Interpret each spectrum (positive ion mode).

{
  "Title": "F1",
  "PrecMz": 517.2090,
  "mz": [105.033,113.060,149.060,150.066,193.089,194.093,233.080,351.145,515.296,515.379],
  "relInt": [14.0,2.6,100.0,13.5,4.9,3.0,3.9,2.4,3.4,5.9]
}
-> Ion C27H33O10+, likely [M+H]+ of C27H32O10; structure open. Class: Benzene and substituted derivatives. It comes off at 388 s.
Fragment ions: 149.060 = C9H9O2+; 105.033 = C7H5O+
Chance of each structure for C27H32O10 [M+H]+: O=C(CCCC(=O)OCCOCCOC(=O)c1ccccc1)OCCOCCOC(=O)c1ccccc1 (in silico) (0.15); CC(C)(C(=O)OCCOCCOC(=O)c1ccccc1)C(=O)OCCOCCOC(=O)c1ccccc1 (in silico) (0.03); none of these (0.82)

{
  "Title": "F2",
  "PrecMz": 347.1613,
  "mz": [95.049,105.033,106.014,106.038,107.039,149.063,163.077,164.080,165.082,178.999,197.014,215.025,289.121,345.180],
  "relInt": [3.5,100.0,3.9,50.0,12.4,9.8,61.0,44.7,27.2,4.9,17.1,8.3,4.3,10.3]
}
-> Ion formula probably C14H29NaO6P+. A better scan would help confirm this. It comes off at 393 s.
Fragment ions: 163.077 = C10H11O2+

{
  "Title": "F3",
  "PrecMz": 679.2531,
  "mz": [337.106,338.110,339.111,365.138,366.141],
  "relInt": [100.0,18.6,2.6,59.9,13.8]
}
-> Ion formula probably C38H40NaO10+. This ion alone may not settle the call. It comes off at 394 s.

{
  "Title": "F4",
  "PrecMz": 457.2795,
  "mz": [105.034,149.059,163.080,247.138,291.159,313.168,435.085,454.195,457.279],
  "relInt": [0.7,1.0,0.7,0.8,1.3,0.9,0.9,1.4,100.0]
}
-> Ion formula probably C22H42NaO8+. A better scan would help confirm this. It comes off at 397 s.

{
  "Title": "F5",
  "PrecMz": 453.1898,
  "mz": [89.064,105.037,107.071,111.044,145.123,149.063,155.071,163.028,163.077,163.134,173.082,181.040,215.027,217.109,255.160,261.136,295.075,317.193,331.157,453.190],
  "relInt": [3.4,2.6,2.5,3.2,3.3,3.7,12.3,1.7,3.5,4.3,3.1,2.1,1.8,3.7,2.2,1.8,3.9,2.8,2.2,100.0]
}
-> Ion formula probably C24H30NaO7+. A better scan would help confirm this. It comes off at 399 s.
Fragment ions: 453.190 = precursor; 331.157 = C19H23O5+; 317.193 = C23H25O+; 261.136 = C12H21O6+; 217.109 = C10H17O5+; 173.082 = C8H13O4+; 163.134 = C8H19O3+; 163.077 = C10H11O2+; 155.071 = C8H11O3+; 145.123 = C8H17O2+; 111.044 = C6H7O2+; 107.071 = C4H11O3+
Chance of each structure for C24H30O7 [M+Na]+: CC(COCCOCCOCC(C)OC(=O)c1ccccc1)OC(=O)c1ccccc1 (0.16); none of these (0.84)

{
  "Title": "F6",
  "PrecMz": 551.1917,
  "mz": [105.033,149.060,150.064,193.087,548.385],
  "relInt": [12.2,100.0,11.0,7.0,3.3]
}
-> Ion C30H31O10+, likely [M+H]+ of C30H30O10; structure open. A better scan would help confirm this. It comes off at 401 s.
Fragment ions: 193.087 = C11H13O3+; 149.060 = C9H9O2+; 105.033 = C7H5O+
Chance of each structure for C30H30O10 [M+H]+: O=C(OCCOCCOC(=O)c1ccccc1C(=O)OCCOCCOC(=O)c1ccccc1)c1ccccc1 (in silico) (0.14); none of these (0.86)

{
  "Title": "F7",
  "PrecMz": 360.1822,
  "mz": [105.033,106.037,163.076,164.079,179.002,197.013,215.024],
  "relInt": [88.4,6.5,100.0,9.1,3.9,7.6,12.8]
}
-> Tentatively Di(propylene glycol) dibenzoate, CC(COCC(C)OC(=O)c1ccccc1)OC(=O)c1ccccc1 (C20H22O5, [M+NH4]+). Class: Benzene and substituted derivatives. It comes off at 404 s.
Fragment ions: 163.076 = C10H11O2+; 105.033 = C7H5O+
Chance of each structure for C20H22O5 [M+NH4]+: Di(propylene glycol) dibenzoate, CC(COCC(C)OC(=O)c1ccccc1)OC(=O)c1ccccc1 (0.62); 2-(2-benzoyloxypropoxy)propyl benzoate, CC(COC(=O)c1ccccc1)OCC(C)OC(=O)c1ccccc1 (0.14); 2-(1-benzoyloxypropan-2-yloxy)propyl benzoate, CC(COC(=O)c1ccccc1)OC(C)COC(=O)c1ccccc1 (0.06); 3-(3-benzoyloxypropoxy)propyl benzoate, O=C(OCCCOCCCOC(=O)c1ccccc1)c1ccccc1 (0.04); none of these (0.14)

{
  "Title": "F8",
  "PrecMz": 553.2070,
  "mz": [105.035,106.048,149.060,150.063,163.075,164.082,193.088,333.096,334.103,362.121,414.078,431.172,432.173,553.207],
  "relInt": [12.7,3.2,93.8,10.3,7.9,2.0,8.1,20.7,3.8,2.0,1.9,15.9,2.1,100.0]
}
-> Ion C28H34NaO10+, likely [M+Na]+ of C28H34O10; structure open. It comes off at 406 s.
Fragment ions: 553.207 = precursor; 193.088 = C11H13O3+; 149.060 = C9H9O2+; 105.035 = C7H5O+
Chance of each structure for C28H34O10 [M+Na]+: bis[2-(2-benzoyloxyethoxy)ethyl] hexanedioate, O=C(CCCCC(=O)OCCOCCOC(=O)c1ccccc1)OCCOCCOC(=O)c1ccccc1 (0.30); none of these (0.70)

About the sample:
Organism: Homo sapiens
Mass spectrometer: maXis
Preparation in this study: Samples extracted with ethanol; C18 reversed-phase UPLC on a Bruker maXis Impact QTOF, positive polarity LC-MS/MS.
Method: C18 RP-UPLC maXis Impact positive mode
Clinical group: healthy late preterm infant
Material: skin swab
MassIVE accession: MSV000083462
